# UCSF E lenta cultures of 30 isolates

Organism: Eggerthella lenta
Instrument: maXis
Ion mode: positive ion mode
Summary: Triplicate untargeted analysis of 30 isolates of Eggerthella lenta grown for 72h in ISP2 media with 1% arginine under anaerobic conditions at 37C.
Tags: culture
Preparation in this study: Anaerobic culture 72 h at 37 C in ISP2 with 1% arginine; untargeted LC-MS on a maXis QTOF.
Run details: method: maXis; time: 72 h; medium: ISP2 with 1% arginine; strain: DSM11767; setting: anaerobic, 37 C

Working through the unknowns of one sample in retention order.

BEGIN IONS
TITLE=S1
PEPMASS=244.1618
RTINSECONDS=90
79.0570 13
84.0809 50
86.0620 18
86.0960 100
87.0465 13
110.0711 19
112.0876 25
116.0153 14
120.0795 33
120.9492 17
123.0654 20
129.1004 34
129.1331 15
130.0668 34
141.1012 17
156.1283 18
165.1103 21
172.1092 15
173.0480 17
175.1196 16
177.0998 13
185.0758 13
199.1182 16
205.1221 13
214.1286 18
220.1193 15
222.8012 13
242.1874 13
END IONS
Fragments with one fitting formula: 86.0960 C5H12N+. Often a marker: 86.0960 (leucine or isoleucine immonium); isomers are possible. No confident formula. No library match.

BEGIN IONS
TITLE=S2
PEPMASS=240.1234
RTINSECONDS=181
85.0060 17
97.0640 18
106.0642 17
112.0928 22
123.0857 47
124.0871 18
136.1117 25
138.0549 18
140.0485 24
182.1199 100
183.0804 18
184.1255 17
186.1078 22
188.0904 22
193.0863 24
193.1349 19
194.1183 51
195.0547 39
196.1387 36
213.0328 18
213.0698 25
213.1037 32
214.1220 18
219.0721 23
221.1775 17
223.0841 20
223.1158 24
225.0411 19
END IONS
Losses from the precursor: CH2O2 to 194.1183. Fragments: 194.1183 C11H16NO2+, 193.0863 C11H13O3+, 136.1117 C9H14N+. Ion formula probably C12H18NO4+. Some main peaks are unassigned, so the spectrum may be mixed.

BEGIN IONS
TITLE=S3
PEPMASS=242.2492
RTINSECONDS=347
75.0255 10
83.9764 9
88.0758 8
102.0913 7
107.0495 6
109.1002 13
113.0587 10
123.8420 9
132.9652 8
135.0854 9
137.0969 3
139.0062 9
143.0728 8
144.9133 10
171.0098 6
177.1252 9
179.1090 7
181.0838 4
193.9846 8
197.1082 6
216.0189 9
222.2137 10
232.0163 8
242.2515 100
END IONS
Fragments with one fitting formula: 88.0758 C4H10NO+. No confident formula. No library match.

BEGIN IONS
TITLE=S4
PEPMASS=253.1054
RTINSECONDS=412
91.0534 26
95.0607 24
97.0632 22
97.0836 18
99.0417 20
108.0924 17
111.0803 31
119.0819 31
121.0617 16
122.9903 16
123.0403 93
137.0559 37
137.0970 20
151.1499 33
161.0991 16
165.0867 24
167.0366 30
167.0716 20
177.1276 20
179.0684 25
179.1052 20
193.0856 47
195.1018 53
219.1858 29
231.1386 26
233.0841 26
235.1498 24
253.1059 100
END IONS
Losses from the precursor: C2H2O3 to 179.1052, C5H8O4 to 121.0617. Ion formula probably C11H18NaO5+. The call may need more than this one scan.
